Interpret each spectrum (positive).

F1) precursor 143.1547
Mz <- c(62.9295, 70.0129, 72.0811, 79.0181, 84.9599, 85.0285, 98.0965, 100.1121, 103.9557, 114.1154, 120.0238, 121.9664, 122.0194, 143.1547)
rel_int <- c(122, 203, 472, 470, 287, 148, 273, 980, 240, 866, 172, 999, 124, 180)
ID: Likely formula C8H18N2 ([M+H]+, ion C8H19N2+). Much of the strong signal is not assigned to this ion. Observed at 4.7 min.

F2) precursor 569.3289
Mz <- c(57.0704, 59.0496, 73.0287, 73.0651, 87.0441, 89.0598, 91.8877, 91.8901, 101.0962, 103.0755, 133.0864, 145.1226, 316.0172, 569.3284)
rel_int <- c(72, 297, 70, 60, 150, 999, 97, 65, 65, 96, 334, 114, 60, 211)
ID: Likely formula C28H50O10 ([M+Na]+, ion C28H50NaO10+). Another ion of the same compound would help confirm this. Observed at 4.8 min.
Peak assignments: 57.0704 C4H9+; 59.0496 C3H7O+; 73.0287 C3H5O2+; 73.0651 C4H9O+; 87.0441 C4H7O2+; 89.0598 C4H9O2+; 101.0962 C6H13O+; 103.0755 C5H11O2+; 133.0864 C6H13O3+; 145.1226 C8H17O2+; 569.3284 C28H50NaO10+ (precursor)

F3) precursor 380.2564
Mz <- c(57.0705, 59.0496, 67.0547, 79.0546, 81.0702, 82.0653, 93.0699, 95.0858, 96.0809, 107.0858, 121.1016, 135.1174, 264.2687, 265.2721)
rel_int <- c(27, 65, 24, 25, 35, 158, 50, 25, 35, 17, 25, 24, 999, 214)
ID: Probably SPBP 18:1;O2, C18H38NO5P, as [M+H]+. Much of the strong signal is not assigned to this ion. Observed at 4.7 min.

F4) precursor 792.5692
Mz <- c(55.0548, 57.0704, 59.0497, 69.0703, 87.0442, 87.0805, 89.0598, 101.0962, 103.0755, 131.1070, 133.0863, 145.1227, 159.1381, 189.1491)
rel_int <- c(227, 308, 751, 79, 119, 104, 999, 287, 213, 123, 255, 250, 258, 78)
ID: Ion formula probably C38H82NO15+. Observed at 4.6 min.
Peak assignments: 55.0548 C4H7+; 57.0704 C4H9+; 59.0497 C3H7O+; 69.0703 C5H9+; 87.0442 C4H7O2+; 87.0805 C5H11O+; 89.0598 C4H9O2+; 101.0962 C6H13O+; 103.0755 C5H11O2+; 131.1070 C7H15O2+; 133.0863 C6H13O3+; 145.1227 C8H17O2+; 159.1381 C9H19O2+; 189.1491 C10H21O3+

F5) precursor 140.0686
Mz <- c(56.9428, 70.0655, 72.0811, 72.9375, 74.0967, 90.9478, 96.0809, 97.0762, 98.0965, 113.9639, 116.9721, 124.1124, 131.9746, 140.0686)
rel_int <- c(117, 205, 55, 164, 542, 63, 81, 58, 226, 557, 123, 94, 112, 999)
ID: Small ions: 72.0811 C4H10N+, 70.0655 C4H8N+. Possible markers: 70.0655 (proline immonium). Observed at 4.7 min.

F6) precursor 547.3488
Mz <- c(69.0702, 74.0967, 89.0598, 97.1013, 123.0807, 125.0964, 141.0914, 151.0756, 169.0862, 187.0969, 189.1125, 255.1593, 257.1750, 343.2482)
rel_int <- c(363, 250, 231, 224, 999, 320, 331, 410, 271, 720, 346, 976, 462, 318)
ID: Ion formula probably C28H51O10+. Another ion of the same compound would help confirm this. Observed at 4.8 min.
Peak assignments: 69.0702 C5H9+; 89.0598 C4H9O2+; 97.1013 C7H13+; 123.0807 C8H11O+; 125.0964 C8H13O+; 141.0914 C8H13O2+; 151.0756 C9H11O2+; 169.0862 C9H13O3+; 187.0969 C9H15O4+; 189.1125 C9H17O4+; 255.1593 C14H23O4+; 257.1750 C14H25O4+; 343.2482 C19H35O5+

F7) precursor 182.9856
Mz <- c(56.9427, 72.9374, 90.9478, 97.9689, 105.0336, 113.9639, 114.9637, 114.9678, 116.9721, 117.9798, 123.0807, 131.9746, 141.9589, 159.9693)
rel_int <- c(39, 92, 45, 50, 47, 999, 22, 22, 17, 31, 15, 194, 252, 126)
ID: Reads as inorganic or metal-containing ion. Observed at 4.8 min.

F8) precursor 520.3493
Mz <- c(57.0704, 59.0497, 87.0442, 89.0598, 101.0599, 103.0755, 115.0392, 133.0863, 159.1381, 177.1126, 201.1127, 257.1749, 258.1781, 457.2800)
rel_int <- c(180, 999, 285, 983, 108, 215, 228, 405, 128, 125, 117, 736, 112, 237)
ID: Ion formula probably C26H50NO9+. This spectrum alone may not be enough to confirm it. Observed at 4.8 min.
Peak assignments: 57.0704 C4H9+; 59.0497 C3H7O+; 87.0442 C4H7O2+; 89.0598 C4H9O2+; 101.0599 C5H9O2+; 103.0755 C5H11O2+; 115.0392 C5H7O3+; 133.0863 C6H13O3+; 159.1381 C9H19O2+; 177.1126 C8H17O4+; 201.1127 C10H17O4+; 257.1749 C14H25O4+; 457.2800 C24H41O8+

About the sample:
Organism or sample type: Homo sapiens
MS platform: Q Exactive
Study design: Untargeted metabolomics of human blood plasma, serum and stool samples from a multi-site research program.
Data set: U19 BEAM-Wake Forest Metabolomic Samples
Tags: Serum, Plasma, Fecal
